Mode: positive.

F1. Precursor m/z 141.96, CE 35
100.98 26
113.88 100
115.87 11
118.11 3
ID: Reads as inorganic or metal-containing ion. (p = 0.65). Retention time: 106.5 min.

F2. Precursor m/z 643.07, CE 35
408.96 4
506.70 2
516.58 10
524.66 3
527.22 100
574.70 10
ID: Reads as inorganic or metal-containing ion. (p = 0.65). Retention time: 11.4 min.

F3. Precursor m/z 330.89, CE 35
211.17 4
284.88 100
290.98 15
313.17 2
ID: Reads as inorganic or metal-containing ion. (p = 0.65). Retention time: 11.1 min.

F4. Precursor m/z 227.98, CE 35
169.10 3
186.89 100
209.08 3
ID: Reads as inorganic or metal-containing ion. (p = 0.65). Retention time: 9.0 min.

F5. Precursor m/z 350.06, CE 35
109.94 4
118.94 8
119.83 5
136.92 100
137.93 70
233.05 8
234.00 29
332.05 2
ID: Reads as inorganic or metal-containing ion. (p = 0.65). Retention time: 12.8 min.

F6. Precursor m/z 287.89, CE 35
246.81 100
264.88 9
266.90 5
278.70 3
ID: Reads as inorganic or metal-containing ion. (p = 0.65). Retention time: 5.1 min.

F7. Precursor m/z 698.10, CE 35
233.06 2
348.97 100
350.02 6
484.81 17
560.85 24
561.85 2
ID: Reads as inorganic or metal-containing ion. (p = 0.65). Retention time: 12.8 min.

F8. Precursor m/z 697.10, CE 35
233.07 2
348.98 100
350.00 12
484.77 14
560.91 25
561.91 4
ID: Reads as inorganic or metal-containing ion. (p = 0.65). Retention time: 18.8 min.

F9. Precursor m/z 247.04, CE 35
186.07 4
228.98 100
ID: Reads as inorganic or metal-containing ion. (p = 0.65). Retention time: 13.0 min.

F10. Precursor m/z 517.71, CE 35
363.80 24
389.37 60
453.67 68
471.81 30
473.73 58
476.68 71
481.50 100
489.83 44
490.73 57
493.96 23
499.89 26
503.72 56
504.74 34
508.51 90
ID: Reads as inorganic or metal-containing ion. (p = 0.65) The spectrum may be mixed. Retention time: 106.8 min.

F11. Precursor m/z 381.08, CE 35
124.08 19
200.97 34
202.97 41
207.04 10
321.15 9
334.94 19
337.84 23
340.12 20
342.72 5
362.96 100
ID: Reads as inorganic or metal-containing ion. (p = 0.65). Retention time: 15.0 min.

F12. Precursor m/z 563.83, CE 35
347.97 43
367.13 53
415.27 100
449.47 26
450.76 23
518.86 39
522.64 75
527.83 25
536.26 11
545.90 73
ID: Reads as inorganic or metal-containing ion. (p = 0.65) The spectrum may be mixed. Retention time: 8.0 min.

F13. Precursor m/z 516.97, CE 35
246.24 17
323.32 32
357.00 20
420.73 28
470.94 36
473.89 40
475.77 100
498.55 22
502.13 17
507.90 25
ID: Reads as inorganic or metal-containing ion. (p = 0.65) The spectrum may be mixed. Retention time: 6.1 min.

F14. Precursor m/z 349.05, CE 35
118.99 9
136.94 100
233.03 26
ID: Reads as inorganic or metal-containing ion. (p = 0.65) The spectrum may be mixed. Retention time: 12.7 min.

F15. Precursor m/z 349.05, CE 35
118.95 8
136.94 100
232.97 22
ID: Reads as inorganic or metal-containing ion. (p = 0.65). Retention time: 13.1 min.

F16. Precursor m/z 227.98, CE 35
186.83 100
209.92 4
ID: Reads as inorganic or metal-containing ion. (p = 0.65). Retention time: 46.5 min.

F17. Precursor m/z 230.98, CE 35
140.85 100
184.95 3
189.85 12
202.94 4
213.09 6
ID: Reads as inorganic or metal-containing ion. (p = 0.65). Retention time: 16.7 min.

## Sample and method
Listed for the study as a whole: food metagenome, blank sample
Mass spectrometer: LTQ-FT (Thermo Fisher Scientific)
This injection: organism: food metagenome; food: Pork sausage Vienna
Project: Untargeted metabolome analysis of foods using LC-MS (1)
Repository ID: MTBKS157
